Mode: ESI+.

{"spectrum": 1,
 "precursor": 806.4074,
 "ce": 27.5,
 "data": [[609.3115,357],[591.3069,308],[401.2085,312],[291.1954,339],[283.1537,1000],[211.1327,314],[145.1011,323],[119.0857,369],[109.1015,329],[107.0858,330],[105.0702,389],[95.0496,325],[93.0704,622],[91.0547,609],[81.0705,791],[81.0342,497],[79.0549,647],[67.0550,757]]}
Fragments with one fitting formula: 145.1011 C11H13+, 119.0857 C9H11+, 109.1015 C8H13+, 107.0858 C8H11+, 105.0702 C8H9+, 95.0496 C6H7O+, 93.0704 C7H9+, 91.0547 C7H7+, 81.0705 C6H9+, 81.0342 C5H5O+, 79.0549 C6H7+. Possible markers: 91.0547 (benzyl or tropylium).

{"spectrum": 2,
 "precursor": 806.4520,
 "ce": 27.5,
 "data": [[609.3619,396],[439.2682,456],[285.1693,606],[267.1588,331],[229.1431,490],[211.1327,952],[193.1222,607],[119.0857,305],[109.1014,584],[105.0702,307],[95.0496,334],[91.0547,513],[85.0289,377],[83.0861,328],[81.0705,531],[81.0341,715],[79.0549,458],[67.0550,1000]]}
Tentative composition C39H68NO16+.
Peak assignments: 67.0550: C5H7+; 79.0549: C6H7+; 81.0341: C5H5O+; 81.0705: C6H9+; 83.0861: C6H11+; 85.0289: C4H5O2+; 91.0547: C7H7+; 95.0496: C6H7O+; 105.0702: C8H9+; 109.1014: C8H13+; 119.0857: C9H11+; 193.1222: C12H17O2+; 211.1327: C12H19O3+; 229.1431: C12H21O4+; 267.1588: C15H23O4+; 285.1693: C15H25O5+; 439.2682: C24H39O7+; 609.3619: C33H53O10+

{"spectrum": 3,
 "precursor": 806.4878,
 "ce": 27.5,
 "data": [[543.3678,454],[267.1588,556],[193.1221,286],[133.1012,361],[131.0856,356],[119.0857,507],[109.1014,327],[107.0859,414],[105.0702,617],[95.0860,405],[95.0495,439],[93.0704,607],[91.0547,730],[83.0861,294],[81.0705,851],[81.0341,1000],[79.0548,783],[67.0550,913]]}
Fragments with one fitting formula: 133.1012 C10H13+, 131.0856 C10H11+, 119.0857 C9H11+, 109.1014 C8H13+, 107.0859 C8H11+, 105.0702 C8H9+, 95.0860 C7H11+, 95.0495 C6H7O+, 93.0704 C7H9+, 91.0547 C7H7+, 83.0861 C6H11+, 81.0705 C6H9+, 81.0341 C5H5O+, 79.0548 C6H7+. Possible markers: 91.0547 (benzyl or tropylium).

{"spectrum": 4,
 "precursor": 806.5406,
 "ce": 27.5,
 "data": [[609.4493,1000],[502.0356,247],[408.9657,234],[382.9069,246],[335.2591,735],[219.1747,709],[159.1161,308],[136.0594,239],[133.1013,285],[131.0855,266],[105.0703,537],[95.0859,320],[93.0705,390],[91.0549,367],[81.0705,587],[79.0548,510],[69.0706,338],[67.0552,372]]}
Tentative composition C45H76NO11+.
Peak assignments: 67.0552: C5H7+; 69.0706: C5H9+; 79.0548: C6H7+; 81.0705: C6H9+; 91.0549: C7H7+; 93.0705: C7H9+; 95.0859: C7H11+; 105.0703: C8H9+; 131.0855: C10H11+; 133.1013: C10H13+; 159.1161: C12H15+; 219.1747: C15H23O+; 335.2591: C21H35O3+

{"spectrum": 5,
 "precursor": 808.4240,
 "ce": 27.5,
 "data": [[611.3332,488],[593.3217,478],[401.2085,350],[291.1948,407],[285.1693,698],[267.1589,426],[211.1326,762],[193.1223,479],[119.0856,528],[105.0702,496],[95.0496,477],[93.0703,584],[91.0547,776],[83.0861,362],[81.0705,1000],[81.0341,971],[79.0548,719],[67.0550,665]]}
Fragments with one fitting formula: 119.0856 C9H11+, 105.0702 C8H9+, 95.0496 C6H7O+, 93.0703 C7H9+, 91.0547 C7H7+, 83.0861 C6H11+, 81.0705 C6H9+, 81.0341 C5H5O+, 79.0548 C6H7+. Possible markers: 91.0547 (benzyl or tropylium).

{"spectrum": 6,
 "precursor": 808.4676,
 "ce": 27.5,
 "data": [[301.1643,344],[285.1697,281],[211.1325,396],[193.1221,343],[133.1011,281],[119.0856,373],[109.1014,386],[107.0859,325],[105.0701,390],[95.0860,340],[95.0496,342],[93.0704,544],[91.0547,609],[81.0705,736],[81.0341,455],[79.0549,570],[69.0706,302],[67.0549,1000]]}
Tentative composition C39H70NO16+.
Peak assignments: 67.0549: C5H7+; 69.0706: C5H9+; 79.0549: C6H7+; 81.0341: C5H5O+; 81.0705: C6H9+; 91.0547: C7H7+; 93.0704: C7H9+; 95.0496: C6H7O+; 95.0860: C7H11+; 105.0701: C8H9+; 107.0859: C8H11+; 109.1014: C8H13+; 119.0856: C9H11+; 133.1011: C10H13+; 193.1221: C12H17O2+; 211.1325: C12H19O3+; 285.1697: C15H25O5+; 301.1643: C15H25O6+

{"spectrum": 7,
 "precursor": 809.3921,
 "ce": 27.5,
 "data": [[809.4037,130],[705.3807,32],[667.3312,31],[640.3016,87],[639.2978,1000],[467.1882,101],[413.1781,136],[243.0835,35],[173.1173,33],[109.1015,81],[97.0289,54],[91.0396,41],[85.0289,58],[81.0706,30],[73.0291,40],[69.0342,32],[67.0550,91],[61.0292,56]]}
Fragments with one fitting formula: 109.1015 C8H13+, 97.0289 C5H5O2+, 85.0289 C4H5O2+, 67.0550 C5H7+.

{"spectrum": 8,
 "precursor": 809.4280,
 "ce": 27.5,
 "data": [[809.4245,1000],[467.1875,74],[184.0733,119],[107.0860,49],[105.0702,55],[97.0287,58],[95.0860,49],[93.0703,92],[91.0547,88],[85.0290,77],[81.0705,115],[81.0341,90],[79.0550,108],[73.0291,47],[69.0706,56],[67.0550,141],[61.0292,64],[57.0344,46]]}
Fragments with one fitting formula: 107.0860 C8H11+, 105.0702 C8H9+, 97.0287 C5H5O2+, 95.0860 C7H11+, 93.0703 C7H9+, 91.0547 C7H7+, 85.0290 C4H5O2+, 81.0705 C6H9+, 81.0341 C5H5O+, 79.0550 C6H7+, 73.0291 C3H5O2+, 67.0550 C5H7+. Possible markers: 91.0547 (benzyl or tropylium).

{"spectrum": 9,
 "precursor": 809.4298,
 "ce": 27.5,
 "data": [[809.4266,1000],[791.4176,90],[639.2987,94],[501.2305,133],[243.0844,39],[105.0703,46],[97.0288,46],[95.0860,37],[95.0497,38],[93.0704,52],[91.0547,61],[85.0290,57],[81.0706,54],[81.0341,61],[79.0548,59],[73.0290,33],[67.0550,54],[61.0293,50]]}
Fragments with one fitting formula: 105.0703 C8H9+, 97.0288 C5H5O2+, 95.0860 C7H11+, 95.0497 C6H7O+, 93.0704 C7H9+, 91.0547 C7H7+, 85.0290 C4H5O2+, 81.0706 C6H9+, 81.0341 C5H5O+, 79.0548 C6H7+, 73.0290 C3H5O2+. Possible markers: 91.0547 (benzyl or tropylium).

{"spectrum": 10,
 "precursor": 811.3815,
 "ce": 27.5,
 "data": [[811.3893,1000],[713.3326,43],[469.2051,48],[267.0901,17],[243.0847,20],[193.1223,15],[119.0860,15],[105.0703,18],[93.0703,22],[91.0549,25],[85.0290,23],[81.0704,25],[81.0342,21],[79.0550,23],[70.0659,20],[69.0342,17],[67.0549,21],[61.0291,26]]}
Fragments with one fitting formula: 119.0860 C9H11+, 105.0703 C8H9+, 93.0703 C7H9+, 91.0549 C7H7+, 85.0290 C4H5O2+, 81.0704 C6H9+, 81.0342 C5H5O+, 79.0550 C6H7+, 70.0659 C4H8N+, 69.0342 C4H5O+, 67.0549 C5H7+, 61.0291 C2H5O2+. Possible markers: 91.0549 (benzyl or tropylium), 70.0659 (proline immonium).

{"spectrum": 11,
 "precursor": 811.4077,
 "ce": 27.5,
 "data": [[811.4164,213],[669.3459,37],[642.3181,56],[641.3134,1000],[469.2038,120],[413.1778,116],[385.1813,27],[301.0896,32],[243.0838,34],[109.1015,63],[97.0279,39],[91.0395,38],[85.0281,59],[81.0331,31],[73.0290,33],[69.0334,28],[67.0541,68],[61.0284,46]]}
Fragments with one fitting formula: 109.1015 C8H13+, 85.0281 C4H5O2+, 67.0541 C5H7+.

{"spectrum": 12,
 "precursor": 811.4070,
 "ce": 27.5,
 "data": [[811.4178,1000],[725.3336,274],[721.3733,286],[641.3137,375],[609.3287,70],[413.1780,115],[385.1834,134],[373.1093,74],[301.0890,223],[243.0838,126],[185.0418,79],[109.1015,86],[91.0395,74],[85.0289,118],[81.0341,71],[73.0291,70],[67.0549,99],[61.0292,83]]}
Fragments with one fitting formula: 109.1015 C8H13+, 91.0395 C3H7O3+, 85.0289 C4H5O2+, 81.0341 C5H5O+, 73.0291 C3H5O2+, 67.0549 C5H7+.

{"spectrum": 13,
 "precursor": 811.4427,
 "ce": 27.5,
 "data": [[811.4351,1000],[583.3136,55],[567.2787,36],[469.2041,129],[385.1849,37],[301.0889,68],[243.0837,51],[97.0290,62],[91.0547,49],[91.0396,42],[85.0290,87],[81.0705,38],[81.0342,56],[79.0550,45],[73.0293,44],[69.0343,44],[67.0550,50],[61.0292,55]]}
Fragments with one fitting formula: 97.0290 C5H5O2+, 91.0547 C7H7+, 91.0396 C3H7O3+, 85.0290 C4H5O2+, 81.0705 C6H9+, 81.0342 C5H5O+, 79.0550 C6H7+, 67.0550 C5H7+. Possible markers: 91.0547 (benzyl or tropylium).

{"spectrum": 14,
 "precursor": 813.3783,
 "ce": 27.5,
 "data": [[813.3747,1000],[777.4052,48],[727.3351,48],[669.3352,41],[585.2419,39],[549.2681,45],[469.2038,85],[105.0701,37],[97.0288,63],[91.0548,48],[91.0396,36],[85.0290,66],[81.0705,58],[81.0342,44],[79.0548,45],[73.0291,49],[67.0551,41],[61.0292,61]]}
Neutral losses: HCl to 777.4052. Fragments with one fitting formula: 105.0701 C8H9+, 97.0288 C5H5O2+, 91.0548 C7H7+, 91.0396 C3H7O3+, 85.0290 C4H5O2+, 81.0705 C6H9+, 81.0342 C5H5O+, 79.0548 C6H7+, 73.0291 C3H5O2+. Possible markers: 91.0548 (benzyl or tropylium).

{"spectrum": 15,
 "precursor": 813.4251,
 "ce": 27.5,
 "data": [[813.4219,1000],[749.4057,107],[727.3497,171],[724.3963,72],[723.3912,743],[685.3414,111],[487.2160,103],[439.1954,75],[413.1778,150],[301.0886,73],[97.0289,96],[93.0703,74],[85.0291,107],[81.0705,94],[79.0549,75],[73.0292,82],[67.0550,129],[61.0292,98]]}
Likely formula C39H66O16 ([M+Na]+, ion C39H66NaO16+).
Peak assignments: 61.0292: C2H5O2+; 67.0550: C5H7+; 73.0292: C3H5O2+; 79.0549: C6H7+; 81.0705: C6H9+; 85.0291: C4H5O2+; 93.0703: C7H9+; 97.0289: C5H5O2+; 301.0886: C11H18NaO8+; 413.1778: C18H30NaO9+; 723.3912: C36H60NaO13+; 727.3497: C34H56NaO15+; 813.4219: C39H66NaO16+ precursor

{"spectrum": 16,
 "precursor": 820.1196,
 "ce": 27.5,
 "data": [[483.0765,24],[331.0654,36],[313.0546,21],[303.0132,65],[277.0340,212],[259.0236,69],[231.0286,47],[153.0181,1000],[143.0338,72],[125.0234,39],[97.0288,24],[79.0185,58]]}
[M+NH4]+ of C34H26O23; a weak lead is Punigluconin, O=C(OC(C(=O)O)C(OC(=O)c1cc(O)c(O)c(O)c1)C1OC(=O)c2cc(O)c(O)c(O)c2-c2c(cc(O)c(O)c2O)C(=O)OCC1O)c1cc(O)c(O)c(O)c1 or something close to it. Class: Tannins.
Peak assignments: 79.0185: C5H3O+; 143.0338: C6H7O4+; 153.0181: C7H5O4+; 231.0286: C12H7O5+; 259.0236: C13H7O6+; 277.0340: C13H9O7+

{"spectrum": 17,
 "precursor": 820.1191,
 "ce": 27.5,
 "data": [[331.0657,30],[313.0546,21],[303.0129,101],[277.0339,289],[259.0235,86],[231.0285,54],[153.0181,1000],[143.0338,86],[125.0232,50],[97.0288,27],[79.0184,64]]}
[M+NH4]+ of C34H26O23; a weak lead is Punigluconin, O=C(OC(C(=O)O)C(OC(=O)c1cc(O)c(O)c(O)c1)C1OC(=O)c2cc(O)c(O)c(O)c2-c2c(cc(O)c(O)c2O)C(=O)OCC1O)c1cc(O)c(O)c(O)c1 or something close to it.
Peak assignments: 79.0184: C5H3O+; 125.0232: C6H5O3+; 143.0338: C6H7O4+; 153.0181: C7H5O4+; 231.0285: C12H7O5+; 259.0235: C13H7O6+; 277.0339: C13H9O7+

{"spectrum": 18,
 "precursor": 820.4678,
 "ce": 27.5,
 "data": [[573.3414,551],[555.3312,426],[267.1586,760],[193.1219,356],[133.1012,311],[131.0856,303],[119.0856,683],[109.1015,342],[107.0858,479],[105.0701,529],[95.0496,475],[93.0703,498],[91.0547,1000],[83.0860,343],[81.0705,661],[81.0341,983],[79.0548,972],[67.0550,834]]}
Fragments with one fitting formula: 133.1012 C10H13+, 131.0856 C10H11+, 119.0856 C9H11+, 109.1015 C8H13+, 107.0858 C8H11+, 105.0701 C8H9+, 95.0496 C6H7O+, 93.0703 C7H9+, 91.0547 C7H7+, 83.0860 C6H11+, 81.0705 C6H9+, 81.0341 C5H5O+, 79.0548 C6H7+, 67.0550 C5H7+. Possible markers: 91.0547 (benzyl or tropylium).

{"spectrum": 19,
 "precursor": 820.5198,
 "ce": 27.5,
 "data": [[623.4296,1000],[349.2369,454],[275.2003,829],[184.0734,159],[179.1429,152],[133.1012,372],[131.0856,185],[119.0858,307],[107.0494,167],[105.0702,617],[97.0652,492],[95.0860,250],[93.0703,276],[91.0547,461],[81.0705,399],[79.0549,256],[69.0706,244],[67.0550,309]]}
Likely formula C45H70O12 ([M+NH4]+, ion C45H74NO12+).
Peak assignments: 67.0550: C5H7+; 69.0706: C5H9+; 79.0549: C6H7+; 81.0705: C6H9+; 91.0547: C7H7+; 93.0703: C7H9+; 95.0860: C7H11+; 97.0652: C6H9O+; 105.0702: C8H9+; 107.0494: C7H7O+; 119.0858: C9H11+; 131.0856: C10H11+; 133.1012: C10H13+; 179.1429: C12H19O+; 184.0734: C9H12O4+•; 275.2003: C18H27O2+; 349.2369: C21H33O4+; 623.4296: C39H59O6+
Candidates for C45H70O12 [M+NH4]+, with the chance of each: arabidopside B, CCC=CCC1C(=O)C=CC1CCCCCCCC(=O)OCC(COC1OC(CO)C(O)C(O)C1O)OC(=O)CCCCCCCC1C=CC(=O)C1CC=CCC 0.49; something else 0.51

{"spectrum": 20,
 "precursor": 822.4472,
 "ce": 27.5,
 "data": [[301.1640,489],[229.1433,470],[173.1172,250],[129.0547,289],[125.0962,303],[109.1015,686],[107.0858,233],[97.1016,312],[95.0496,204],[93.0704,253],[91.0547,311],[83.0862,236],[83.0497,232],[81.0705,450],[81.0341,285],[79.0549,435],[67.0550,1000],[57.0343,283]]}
Fragments with one fitting formula: 173.1172 C9H17O3+, 129.0547 C6H9O3+, 125.0962 C8H13O+, 109.1015 C8H13+, 107.0858 C8H11+, 97.1016 C7H13+, 95.0496 C6H7O+, 93.0704 C7H9+, 91.0547 C7H7+, 83.0862 C6H11+, 83.0497 C5H7O+, 81.0705 C6H9+, 81.0341 C5H5O+, 79.0549 C6H7+. Possible markers: 91.0547 (benzyl or tropylium).

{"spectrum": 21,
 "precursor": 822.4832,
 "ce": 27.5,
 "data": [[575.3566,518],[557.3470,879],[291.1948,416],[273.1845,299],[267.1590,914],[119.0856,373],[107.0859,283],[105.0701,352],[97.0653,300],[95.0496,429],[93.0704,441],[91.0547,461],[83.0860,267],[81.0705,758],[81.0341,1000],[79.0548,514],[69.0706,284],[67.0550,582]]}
Fragments with one fitting formula: 119.0856 C9H11+, 107.0859 C8H11+, 105.0701 C8H9+, 97.0653 C6H9O+, 95.0496 C6H7O+, 93.0704 C7H9+, 91.0547 C7H7+, 83.0860 C6H11+, 81.0705 C6H9+, 81.0341 C5H5O+, 79.0548 C6H7+, 69.0706 C5H9+, 67.0550 C5H7+. Possible markers: 91.0547 (benzyl or tropylium).

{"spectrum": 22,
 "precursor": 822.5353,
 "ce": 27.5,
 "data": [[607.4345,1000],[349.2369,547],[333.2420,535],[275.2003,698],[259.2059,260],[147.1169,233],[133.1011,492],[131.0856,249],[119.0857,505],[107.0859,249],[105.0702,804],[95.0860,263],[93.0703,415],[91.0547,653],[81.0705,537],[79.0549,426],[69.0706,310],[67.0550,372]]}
Fragments with one fitting formula: 147.1169 C11H15+, 133.1011 C10H13+, 131.0856 C10H11+, 119.0857 C9H11+, 107.0859 C8H11+, 105.0702 C8H9+, 95.0860 C7H11+, 93.0703 C7H9+, 91.0547 C7H7+, 81.0705 C6H9+, 79.0549 C6H7+, 69.0706 C5H9+, 67.0550 C5H7+. Possible markers: 91.0547 (benzyl or tropylium).

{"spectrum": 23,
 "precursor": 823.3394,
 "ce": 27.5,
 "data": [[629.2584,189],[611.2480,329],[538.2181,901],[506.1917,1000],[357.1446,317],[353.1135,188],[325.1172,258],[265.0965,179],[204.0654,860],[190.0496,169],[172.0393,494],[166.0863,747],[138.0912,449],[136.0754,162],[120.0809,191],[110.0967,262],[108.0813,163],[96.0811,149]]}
Likely formula C41H50N4O14 ([M+H]+, ion C41H51N4O14+). Class: Tetrapyrroles and derivatives.
Peak assignments: 96.0811: C6H10N+; 108.0813: C7H10N+; 110.0967: C7H12N+; 120.0809: C8H10N+; 136.0754: C8H10NO+; 138.0912: C8H12NO+; 166.0863: C9H12NO2+; 172.0393: C10H6NO2+; 190.0496: C10H8NO3+; 204.0654: C11H10NO3+; 265.0965: C16H13N2O2+; 325.1172: C15H19NO7+•; 353.1135: C19H17N2O5+; 357.1446: C19H21N2O5+; 506.1917: C27H28N3O7+; 538.2181: C28H32N3O8+

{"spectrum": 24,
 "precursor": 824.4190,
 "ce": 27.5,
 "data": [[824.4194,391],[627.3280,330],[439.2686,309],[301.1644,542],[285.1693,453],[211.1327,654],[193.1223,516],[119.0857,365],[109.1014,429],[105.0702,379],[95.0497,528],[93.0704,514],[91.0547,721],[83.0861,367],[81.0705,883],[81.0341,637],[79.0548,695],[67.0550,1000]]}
Fragments with one fitting formula: 119.0857 C9H11+, 109.1014 C8H13+, 105.0702 C8H9+, 95.0497 C6H7O+, 93.0704 C7H9+, 91.0547 C7H7+, 83.0861 C6H11+, 81.0705 C6H9+, 81.0341 C5H5O+, 79.0548 C6H7+, 67.0550 C5H7+. Possible markers: 91.0547 (benzyl or tropylium).

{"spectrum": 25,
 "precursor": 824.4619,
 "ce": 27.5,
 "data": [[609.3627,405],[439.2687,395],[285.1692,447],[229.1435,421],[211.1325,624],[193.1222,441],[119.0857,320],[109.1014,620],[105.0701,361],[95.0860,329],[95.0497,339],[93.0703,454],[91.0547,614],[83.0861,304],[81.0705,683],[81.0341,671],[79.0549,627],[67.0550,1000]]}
Fragments with one fitting formula: 119.0857 C9H11+, 109.1014 C8H13+, 105.0701 C8H9+, 95.0860 C7H11+, 95.0497 C6H7O+, 93.0703 C7H9+, 91.0547 C7H7+, 83.0861 C6H11+, 81.0705 C6H9+, 81.0341 C5H5O+, 79.0549 C6H7+, 67.0550 C5H7+. Possible markers: 91.0547 (benzyl or tropylium).

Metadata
Organism listed for the study: Stachyurus yunnanensis
Mass spectrometer: Q Exactive
Study: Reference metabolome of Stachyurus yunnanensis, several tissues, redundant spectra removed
